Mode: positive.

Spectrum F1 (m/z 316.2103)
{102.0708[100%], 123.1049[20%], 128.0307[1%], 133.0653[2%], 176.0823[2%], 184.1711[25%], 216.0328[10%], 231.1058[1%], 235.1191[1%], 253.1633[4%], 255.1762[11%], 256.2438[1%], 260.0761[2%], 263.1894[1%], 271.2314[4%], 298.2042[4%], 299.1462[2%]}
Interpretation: Best ion formula, uncertain: C16H30NO5+. This scan alone may not settle the call. Some main peaks are unassigned, so the spectrum may be mixed. Retention 279 s.

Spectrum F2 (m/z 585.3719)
{102.0910[20%] C5H12NO+, 123.1163[3%] C9H15+, 128.1064[1%] C7H14NO+, 166.1586[2%] C11H20N+, 184.1688[14%] C11H22NO+, 202.1066[20%] C9H16NO4+, 228.1216[1%], 284.1845[17%] C15H26NO4+, 302.1953[7%] C15H28NO5+, 385.2682[10%] C20H37N2O5+, 402.2114[5%] C19H32NO8+, 445.2514[1%] C21H37N2O8+, 467.3461[4%] C26H47N2O5+, 485.2847[5%] C24H41N2O8+, 485.3558[3%] C26H49N2O6+, 585.3721[100%] precursor}
Interpretation: Best ion formula, uncertain: C30H53N2O9+. (p = 0.66). Retention 254 s.

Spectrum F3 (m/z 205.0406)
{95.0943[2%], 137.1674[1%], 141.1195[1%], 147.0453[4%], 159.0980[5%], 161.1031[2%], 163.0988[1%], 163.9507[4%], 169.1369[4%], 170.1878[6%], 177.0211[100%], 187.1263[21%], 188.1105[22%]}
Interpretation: Ion formula C12H10ClO+; adduct and structure open. This scan alone may not settle the call. Some main peaks are unassigned, so the spectrum may be mixed. Retention 249 s.

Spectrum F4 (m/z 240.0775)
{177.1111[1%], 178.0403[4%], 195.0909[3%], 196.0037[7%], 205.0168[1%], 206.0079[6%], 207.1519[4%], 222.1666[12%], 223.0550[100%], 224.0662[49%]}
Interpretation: Ion formula C12H15ClNO2+; adduct and structure open. This scan alone may not settle the call. Some main peaks are unassigned, so the spectrum may be mixed. Retention 244 s.

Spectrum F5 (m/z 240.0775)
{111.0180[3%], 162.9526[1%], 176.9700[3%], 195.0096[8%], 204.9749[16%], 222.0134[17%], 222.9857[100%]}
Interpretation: Ion formula C12H15ClNO2+; adduct and structure open. This scan alone may not settle the call. Some main peaks are unassigned, so the spectrum may be mixed. Retention 259 s.

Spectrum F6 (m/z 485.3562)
{102.0910[26%] C5H12NO+, 123.1163[1%] C9H15+, 128.1063[1%] C7H14NO+, 128.9534[1%], 184.1686[5%] C11H22NO+ from *C1CC(C)(C)N(CCO)C(C)(C)C1, 221.1105[1%], 247.0965[1%], 302.1950[12%] C15H28NO5+ from *OC(=O)CCC(=O)OC1CC(C)(C)N(CCO)C(C)(C)C1, 360.1494[1%], 424.3051[1%], 485.3564[100%] precursor}
Interpretation: [M+H]+ of C26H48N2O6, probably CC1(C)CC(OC(=O)CCC(=O)OC2CC(C)(C)N(CCO)C(C)(C)C2)CC(C)(C)N1CCO. (p = 0.71). Retention 312 s.
Structure candidates for C26H48N2O6 [M+H]+, most likely first: CC1(C)CC(OC(=O)CCC(=O)OC2CC(C)(C)N(CCO)C(C)(C)C2)CC(C)(C)N1CCO 71%; CCON1C(C)(C)CC(OC(=O)CCC(=O)OC2CC(C)(C)N(OCC)C(C)(C)C2)CC1(C)C 4%; none of these 25%

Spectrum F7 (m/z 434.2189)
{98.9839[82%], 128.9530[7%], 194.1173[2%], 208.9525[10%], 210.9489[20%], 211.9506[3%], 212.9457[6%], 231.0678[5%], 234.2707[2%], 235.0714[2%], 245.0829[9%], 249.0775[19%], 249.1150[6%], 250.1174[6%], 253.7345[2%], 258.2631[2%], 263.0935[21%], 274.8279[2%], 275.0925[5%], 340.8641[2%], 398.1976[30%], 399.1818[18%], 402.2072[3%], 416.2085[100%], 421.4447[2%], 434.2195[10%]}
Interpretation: Neutral losses: H2O to 416.2085, H2O + NH3 to 399.1818, 2 H2O to 398.1976. Retention 307 s.

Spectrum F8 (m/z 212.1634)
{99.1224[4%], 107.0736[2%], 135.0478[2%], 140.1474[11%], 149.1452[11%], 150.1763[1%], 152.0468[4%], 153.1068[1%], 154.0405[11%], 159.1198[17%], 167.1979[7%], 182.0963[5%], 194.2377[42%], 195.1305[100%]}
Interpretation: Best ion formula, uncertain: C12H22NO2+. Some main peaks are unassigned, so the spectrum may be mixed. Retention 300 s.

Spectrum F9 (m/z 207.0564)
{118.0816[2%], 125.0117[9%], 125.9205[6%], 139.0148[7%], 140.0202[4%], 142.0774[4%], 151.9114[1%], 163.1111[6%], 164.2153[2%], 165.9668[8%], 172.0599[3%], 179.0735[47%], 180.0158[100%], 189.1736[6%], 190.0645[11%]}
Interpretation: Ion formula C12H12ClO+; adduct and structure open. This scan alone may not settle the call. Some main peaks are unassigned, so the spectrum may be mixed. Retention 345 s.

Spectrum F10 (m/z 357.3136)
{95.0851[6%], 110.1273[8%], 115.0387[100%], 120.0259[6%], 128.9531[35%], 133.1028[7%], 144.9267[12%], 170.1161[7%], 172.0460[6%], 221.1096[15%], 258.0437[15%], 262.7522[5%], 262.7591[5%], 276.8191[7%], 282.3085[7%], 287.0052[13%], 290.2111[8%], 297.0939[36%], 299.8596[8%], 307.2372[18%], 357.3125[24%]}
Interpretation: Fragments with one fitting formula: 115.0387 C5H7O3+, 95.0851 C7H11+. Retention 322 s.

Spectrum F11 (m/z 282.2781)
{95.0854[10%] C7H11+, 97.0646[4%] C6H9O+, 97.1010[14%] C7H13+, 100.0755[6%] C5H10NO+, 107.0853[3%] C8H11+, 109.1009[8%] C8H13+, 111.0802[6%] C7H11O+, 111.1166[10%] C8H15+, 114.0911[12%] C6H12NO+, 121.1009[9%] C9H13+, 123.1165[6%] C9H15+, 125.0957[6%] C8H13O+, 125.1321[3%] C9H17+, 128.1066[10%] C7H14NO+, 135.1165[13%] C10H15+, 137.1321[4%] C10H17+, 139.1113[5%] C9H15O+, 142.1221[7%] C8H16NO+, 149.1321[11%] C11H17+, 151.1477[3%] C11H19+, 153.1270[4%] C10H17O+, 156.1379[6%] C9H18NO+, 163.1476[8%], 165.1633[3%] C12H21+, 167.1423[3%] C11H19O+, 170.1535[4%] C10H20NO+, 177.1633[5%], 184.1690[4%] C11H22NO+ (C7H14 lost), 191.1789[4%], 198.1848[3%] C12H24NO+ (C6H12 lost), 212.2002[3%] C13H26NO+ (C5H10 lost), 226.2158[3%] C14H28NO+ (C4H8 lost), 247.2413[37%] C18H31+ (H2O + NH3 lost), 264.1150[9%], 265.2519[35%] C18H33O+ (NH3 lost), 282.2784[100%] precursor}
Interpretation: Tentatively the lipid FA 18:1 amide (C18H35NO, [M+H]+). (p = 0.50). Retention 343 s.

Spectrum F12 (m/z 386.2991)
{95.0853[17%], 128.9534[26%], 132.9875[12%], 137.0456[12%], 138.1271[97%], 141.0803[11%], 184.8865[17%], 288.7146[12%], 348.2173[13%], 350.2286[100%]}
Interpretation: Fragments with one fitting formula: 138.1271 C9H16N+, 137.0456 C5H5N4O+, 95.0853 C7H11+. Retention 288 s.

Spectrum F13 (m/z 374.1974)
{154.1222[2%], 168.0804[1%], 171.1487[7%] C9H19N2O+, 202.0406[1%], 204.0568[12%] C12H11ClN+, 216.0963[2%], 218.0598[1%], 221.0835[1%], 233.0833[69%] C13H14ClN2+, 256.1275[4%], 295.1566[1%], 357.1718[3%], 374.1980[100%] precursor}
Interpretation: C21H29ClN3O+; most likely C21H28ClN3O as [M+H]+. No structure assigned. (p = 0.84). Retention 286 s.

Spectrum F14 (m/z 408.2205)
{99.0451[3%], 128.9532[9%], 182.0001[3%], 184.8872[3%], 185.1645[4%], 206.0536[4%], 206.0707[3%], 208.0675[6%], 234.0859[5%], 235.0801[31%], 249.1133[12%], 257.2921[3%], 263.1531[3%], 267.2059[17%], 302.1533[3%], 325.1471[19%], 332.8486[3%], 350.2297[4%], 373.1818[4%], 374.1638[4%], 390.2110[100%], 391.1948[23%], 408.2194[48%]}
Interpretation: Neutral losses: NH3 to 391.1948, H2O to 390.2110. Retention 311 s.

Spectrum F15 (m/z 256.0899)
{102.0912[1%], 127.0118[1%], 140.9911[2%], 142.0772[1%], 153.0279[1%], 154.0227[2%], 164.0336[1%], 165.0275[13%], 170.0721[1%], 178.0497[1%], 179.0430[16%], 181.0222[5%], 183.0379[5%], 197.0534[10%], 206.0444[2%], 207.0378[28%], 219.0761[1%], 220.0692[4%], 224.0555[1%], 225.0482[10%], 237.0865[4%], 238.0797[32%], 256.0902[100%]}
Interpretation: Neutral losses: H2O to 238.0797, CH5N to 225.0482, 2 H2O to 220.0692, C3H9NO2 to 165.0275. Retention 274 s.

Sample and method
Sample origin: Mus musculus
Instrument: LTQ Orbitrap Velos
Preparation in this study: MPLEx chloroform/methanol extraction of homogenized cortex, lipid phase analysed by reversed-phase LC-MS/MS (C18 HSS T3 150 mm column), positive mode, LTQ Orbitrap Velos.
Run details: treatment: West Nile virus E218A mutant; method: LC-MS/MS lipidomics, positive mode, C18 150 mm; material: brain cortex; strain: C57BL/6J; time: 1 days; extract: MPLEx chloroform/methanol, lipid phase
Study: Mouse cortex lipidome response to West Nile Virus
